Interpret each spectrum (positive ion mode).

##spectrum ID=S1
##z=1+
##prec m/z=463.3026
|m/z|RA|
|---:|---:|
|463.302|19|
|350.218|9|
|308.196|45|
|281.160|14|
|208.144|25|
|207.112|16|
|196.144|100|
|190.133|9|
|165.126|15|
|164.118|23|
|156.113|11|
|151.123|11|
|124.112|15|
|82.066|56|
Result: Fragments with one fitting formula: 164.118 C9H14N3+, 124.112 C8H14N+, 82.066 C5H8N+. Eluted at 2.6 min.

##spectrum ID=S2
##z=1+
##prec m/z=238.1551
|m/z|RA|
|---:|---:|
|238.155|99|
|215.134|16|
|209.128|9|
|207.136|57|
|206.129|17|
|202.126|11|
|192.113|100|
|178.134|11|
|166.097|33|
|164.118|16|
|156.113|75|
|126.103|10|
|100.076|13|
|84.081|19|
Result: Fragments with one fitting formula: 166.097 C8H12N3O+, 156.113 C7H14N3O+, 84.081 C5H10N+. Possible markers: 84.081 (lysine or pipecolate immonium). Eluted at 2.6 min.

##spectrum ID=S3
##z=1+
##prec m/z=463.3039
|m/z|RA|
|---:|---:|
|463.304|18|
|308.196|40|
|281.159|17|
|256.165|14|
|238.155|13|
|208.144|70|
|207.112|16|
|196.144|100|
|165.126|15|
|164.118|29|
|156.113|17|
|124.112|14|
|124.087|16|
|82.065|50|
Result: Fragments with one fitting formula: 164.118 C9H14N3+, 156.113 C7H14N3O+, 82.065 C5H8N+. Eluted at 2.5 min.

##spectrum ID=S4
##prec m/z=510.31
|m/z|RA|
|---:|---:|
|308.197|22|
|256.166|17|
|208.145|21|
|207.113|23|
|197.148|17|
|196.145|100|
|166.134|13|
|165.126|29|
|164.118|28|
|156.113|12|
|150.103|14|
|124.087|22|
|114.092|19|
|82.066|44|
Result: Fragments with one fitting formula: 164.118 C9H14N3+, 124.087 C6H10N3+, 82.066 C5H8N+. Eluted at 2.5 min.

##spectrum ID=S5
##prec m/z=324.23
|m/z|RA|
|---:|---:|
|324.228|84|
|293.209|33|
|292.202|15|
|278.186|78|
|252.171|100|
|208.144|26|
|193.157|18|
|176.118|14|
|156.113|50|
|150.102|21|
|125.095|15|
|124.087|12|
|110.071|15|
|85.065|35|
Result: Fragments with one fitting formula: 156.113 C7H14N3O+, 150.102 C8H12N3+, 85.065 C5H9O+. Eluted at 2.5 min.

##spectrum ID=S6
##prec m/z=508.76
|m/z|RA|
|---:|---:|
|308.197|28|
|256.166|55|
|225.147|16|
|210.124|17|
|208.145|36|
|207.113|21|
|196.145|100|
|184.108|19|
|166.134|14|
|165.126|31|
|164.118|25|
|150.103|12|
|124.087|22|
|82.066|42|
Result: Fragments with one fitting formula: 164.118 C9H14N3+, 124.087 C6H10N3+, 82.066 C5H8N+. Eluted at 2.5 min.

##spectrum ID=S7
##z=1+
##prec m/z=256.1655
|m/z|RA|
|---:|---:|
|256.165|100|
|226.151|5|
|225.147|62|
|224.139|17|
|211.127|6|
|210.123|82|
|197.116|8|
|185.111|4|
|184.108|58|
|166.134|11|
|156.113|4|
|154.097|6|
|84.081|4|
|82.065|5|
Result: Fragments with one fitting formula: 166.134 C9H16N3+, 154.097 C7H12N3O+, 82.065 C5H8N+. Eluted at 2.6 min.

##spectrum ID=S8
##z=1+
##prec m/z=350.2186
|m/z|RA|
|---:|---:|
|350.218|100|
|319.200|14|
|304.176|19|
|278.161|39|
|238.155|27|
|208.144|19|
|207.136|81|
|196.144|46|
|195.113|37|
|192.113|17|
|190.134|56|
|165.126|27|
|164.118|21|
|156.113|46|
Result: Fragments with one fitting formula: 164.118 C9H14N3+, 156.113 C7H14N3O+. Eluted at 2.6 min.

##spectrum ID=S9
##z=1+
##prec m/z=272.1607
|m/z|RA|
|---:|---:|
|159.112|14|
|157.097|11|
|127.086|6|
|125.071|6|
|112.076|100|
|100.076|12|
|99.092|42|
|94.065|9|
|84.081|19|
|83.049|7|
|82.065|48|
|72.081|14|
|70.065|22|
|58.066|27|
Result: Fragments with one fitting formula: 99.092 C5H11N2+, 82.065 C5H8N+, 58.066 C3H8N+. Eluted at 2.6 min.

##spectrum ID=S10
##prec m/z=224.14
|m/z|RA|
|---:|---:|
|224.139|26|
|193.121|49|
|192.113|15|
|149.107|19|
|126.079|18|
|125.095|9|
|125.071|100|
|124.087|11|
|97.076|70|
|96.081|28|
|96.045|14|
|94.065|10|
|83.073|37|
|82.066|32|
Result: Fragments with one fitting formula: 125.071 C6H9N2O+, 97.076 C5H9N2+, 82.066 C5H8N+. Eluted at 2.5 min.

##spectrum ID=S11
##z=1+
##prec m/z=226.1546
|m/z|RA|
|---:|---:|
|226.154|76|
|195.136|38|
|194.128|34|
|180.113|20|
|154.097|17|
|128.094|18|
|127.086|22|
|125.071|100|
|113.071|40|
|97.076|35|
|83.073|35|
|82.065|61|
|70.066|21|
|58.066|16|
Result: Fragments with one fitting formula: 113.071 C5H9N2O+, 97.076 C5H9N2+, 82.065 C5H8N+. Eluted at 2.6 min.

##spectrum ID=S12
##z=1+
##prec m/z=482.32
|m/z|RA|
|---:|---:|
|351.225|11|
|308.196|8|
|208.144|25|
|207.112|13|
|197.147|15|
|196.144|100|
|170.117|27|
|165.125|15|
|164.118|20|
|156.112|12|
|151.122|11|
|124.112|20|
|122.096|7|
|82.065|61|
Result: Fragments with one fitting formula: 124.112 C8H14N+, 122.096 C8H12N+, 82.065 C5H8N+. Eluted at 2.6 min.

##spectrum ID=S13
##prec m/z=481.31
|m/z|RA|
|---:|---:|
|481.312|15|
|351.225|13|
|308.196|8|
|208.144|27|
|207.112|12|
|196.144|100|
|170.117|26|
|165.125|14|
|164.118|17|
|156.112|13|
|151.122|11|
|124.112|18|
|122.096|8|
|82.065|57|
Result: Fragments with one fitting formula: 124.112 C8H14N+, 122.096 C8H12N+, 82.065 C5H8N+. Eluted at 2.6 min.

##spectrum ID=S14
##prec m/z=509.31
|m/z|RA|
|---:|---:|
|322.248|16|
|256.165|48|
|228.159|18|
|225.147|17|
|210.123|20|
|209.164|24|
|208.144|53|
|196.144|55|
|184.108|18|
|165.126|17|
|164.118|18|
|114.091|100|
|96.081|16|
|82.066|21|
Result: Fragments with one fitting formula: 164.118 C9H14N3+, 96.081 C6H10N+, 82.066 C5H8N+. Eluted at 2.6 min.

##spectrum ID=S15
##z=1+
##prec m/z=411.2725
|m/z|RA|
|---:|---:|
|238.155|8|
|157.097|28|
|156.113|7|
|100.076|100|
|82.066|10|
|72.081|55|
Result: Fragments with one fitting formula: 157.097 C7H13N2O2+, 100.076 C5H10NO+, 72.081 C4H10N+. Eluted at 2.5 min.

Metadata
Species: Euphorbiaceae
Mass spectrometer: Q-Exactive Plus
Preparation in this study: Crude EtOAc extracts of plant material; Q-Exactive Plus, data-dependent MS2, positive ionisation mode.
Setting: New Caledonia
Material: plant crude extract
Extract: ethyl acetate
Method: Q-Exactive Plus, ddMS2, positive mode
Title: New Caledonian Euphorbiaceae part1
Keywords: euphorbiaceae, new-caledonia
Repository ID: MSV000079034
